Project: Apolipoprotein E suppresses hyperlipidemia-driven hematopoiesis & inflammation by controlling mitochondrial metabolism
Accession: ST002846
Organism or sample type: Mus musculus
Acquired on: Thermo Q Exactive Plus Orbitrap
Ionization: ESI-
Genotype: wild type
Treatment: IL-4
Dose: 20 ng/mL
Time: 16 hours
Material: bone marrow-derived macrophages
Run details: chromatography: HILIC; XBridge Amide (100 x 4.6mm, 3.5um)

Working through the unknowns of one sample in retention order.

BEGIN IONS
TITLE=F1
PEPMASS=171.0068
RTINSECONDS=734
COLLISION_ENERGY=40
59.014 7 C2H3O2-
78.959 100 O3P-
88.988 14
89.025 47 C3H5O3-
96.970 7 H2O4P-
127.077 5
127.113 6
171.007 13 C3H8O6P- (precursor)
END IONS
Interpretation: Ion C3H8O6P-, likely [M-H]- of C3H9O6P; structure open. The spectrum may be mixed.
Chance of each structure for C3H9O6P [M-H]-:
- Glycerol 3-phosphate, O=P(O)(O)OCC(O)CO, p=0.18
- 1,1-dihydroxypropan-2-yl dihydrogen phosphate, CC(OP(=O)(O)O)C(O)O, p=0.11
- Glycerol 2-phosphate, O=P(O)(O)OC(CO)CO, p=0.08
- 1,2-dihydroxypropyl dihydrogen phosphate, CC(O)C(O)OP(=O)(O)O, p=0.05
- 2-hydroperoxypropyl dihydrogen phosphate, CC(COP(=O)(O)O)OO, p=0.04
- none of these, p=0.54

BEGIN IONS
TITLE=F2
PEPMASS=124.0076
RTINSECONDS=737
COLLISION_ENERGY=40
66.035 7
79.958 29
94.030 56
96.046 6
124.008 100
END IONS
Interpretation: The ion is C2H6NO3S-. The spectrum may be mixed.

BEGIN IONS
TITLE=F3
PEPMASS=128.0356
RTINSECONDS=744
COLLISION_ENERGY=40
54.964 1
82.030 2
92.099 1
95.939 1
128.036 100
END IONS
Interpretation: The ion is C5H6NO3-.

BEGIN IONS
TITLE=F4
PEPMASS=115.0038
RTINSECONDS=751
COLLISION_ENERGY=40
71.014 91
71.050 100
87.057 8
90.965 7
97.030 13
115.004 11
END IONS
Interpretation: Ion C4H3O4-, likely [M-H]- of C4H4O4; structure open. The spectrum may be mixed.

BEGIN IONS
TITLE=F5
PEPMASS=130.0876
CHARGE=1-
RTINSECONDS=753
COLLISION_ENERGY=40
87.046 3 C4H7O2-
88.041 3 C3H6NO2-
125.983 1
130.088 100 C6H12NO2- (precursor)
END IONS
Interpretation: Ion C6H12NO2-, likely [M-H]- of C6H13NO2; structure open.

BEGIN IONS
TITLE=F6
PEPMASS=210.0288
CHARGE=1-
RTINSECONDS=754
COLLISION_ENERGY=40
78.959 100 O3P- metaphosphate
96.970 3
END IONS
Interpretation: Likely Phosphocreatine, CN(CC(=O)O)C(=N)NP(=O)(O)O (C4H10N3O5P, [M-H]-). Class: Carboxylic acids and derivatives.
Chance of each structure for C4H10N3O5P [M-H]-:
- Phosphocreatine, CN(CC(=O)O)C(=N)NP(=O)(O)O, p=0.75
- none of these, p=0.25

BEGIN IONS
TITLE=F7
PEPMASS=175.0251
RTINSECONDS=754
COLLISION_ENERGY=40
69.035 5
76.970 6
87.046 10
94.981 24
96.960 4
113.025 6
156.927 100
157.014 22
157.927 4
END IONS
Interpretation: The ion is C6H7O6-. Some main peaks are unassigned, so the spectrum may be mixed. The spectrum may be mixed.

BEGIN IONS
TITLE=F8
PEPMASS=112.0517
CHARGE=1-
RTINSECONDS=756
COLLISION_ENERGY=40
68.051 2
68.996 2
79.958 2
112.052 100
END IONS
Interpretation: The ion is C4H6N3O-. A better scan would help confirm this.

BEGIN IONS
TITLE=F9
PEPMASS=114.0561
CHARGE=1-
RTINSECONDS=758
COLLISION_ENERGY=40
71.014 6 C3H3O2-
71.050 3 C4H7O-
72.957 1
88.012 1
94.038 1
114.056 100 C5H8NO2- (precursor)
END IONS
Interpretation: Ion C5H8NO2-, likely [M-H]- of C5H9NO2; structure open.

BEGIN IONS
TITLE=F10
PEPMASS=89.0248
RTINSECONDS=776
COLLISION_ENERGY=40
53.932 2
59.014 2 C2H3O2-
71.014 3 C3H3O2-
89.025 100 C3H5O3- (precursor)
END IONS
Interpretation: Ion C3H5O3-, likely [M-H]- of C3H6O3; structure open.
Chance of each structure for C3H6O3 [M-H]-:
- 2-(hydroxymethyl)oxiran-2-ol, OCC1(O)CO1, p=0.25
- 3-(hydroxymethyl)oxiran-2-ol, OCC1OC1O, p=0.12
- Glyceraldehyde, O=CC(O)CO, p=0.11
- none of these, p=0.52

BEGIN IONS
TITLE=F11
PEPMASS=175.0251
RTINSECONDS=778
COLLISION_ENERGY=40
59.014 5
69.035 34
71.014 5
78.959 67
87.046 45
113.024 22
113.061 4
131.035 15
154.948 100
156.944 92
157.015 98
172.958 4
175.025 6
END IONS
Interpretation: The ion is C6H7O6-. Some main peaks are unassigned, so the spectrum may be mixed. The spectrum may be mixed.

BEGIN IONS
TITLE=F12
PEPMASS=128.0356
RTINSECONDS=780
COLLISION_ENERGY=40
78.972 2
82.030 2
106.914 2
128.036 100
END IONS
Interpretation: The ion is C5H6NO3-.

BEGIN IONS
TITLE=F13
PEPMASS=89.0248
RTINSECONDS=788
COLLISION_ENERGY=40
55.929 2
59.014 2 C2H3O2-
71.014 3 C3H3O2-
89.025 100 C3H5O3- (precursor)
END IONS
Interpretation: Ion C3H5O3-, likely [M-H]- of C3H6O3; structure open.
Chance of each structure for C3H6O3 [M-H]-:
- 3-(hydroxymethyl)oxiran-2-ol, OCC1OC1O, p=0.24
- 2-(hydroxymethyl)oxiran-2-ol, OCC1(O)CO1, p=0.12
- Glyceraldehyde, O=CC(O)CO, p=0.11
- none of these, p=0.53

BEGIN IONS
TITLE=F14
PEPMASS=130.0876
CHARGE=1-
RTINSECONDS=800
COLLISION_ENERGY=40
74.947 1
87.045 2 C4H7O2-
88.041 2 C3H6NO2-
92.928 1
130.088 100 C6H12NO2- (precursor)
END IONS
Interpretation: Ion C6H12NO2-, likely [M-H]- of C6H13NO2; structure open.

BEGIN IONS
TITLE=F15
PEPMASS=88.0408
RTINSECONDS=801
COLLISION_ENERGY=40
59.014 1 C2H3O2-
65.950 1
71.014 1 C3H3O2-
88.041 100 C3H6NO2- (precursor)
END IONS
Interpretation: Ion C3H6NO2-, likely [M-H]- of C3H7NO2; structure open.
Chance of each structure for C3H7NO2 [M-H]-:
- Alanine, CC(N)C(=O)O, p=0.17
- none of these, p=0.83
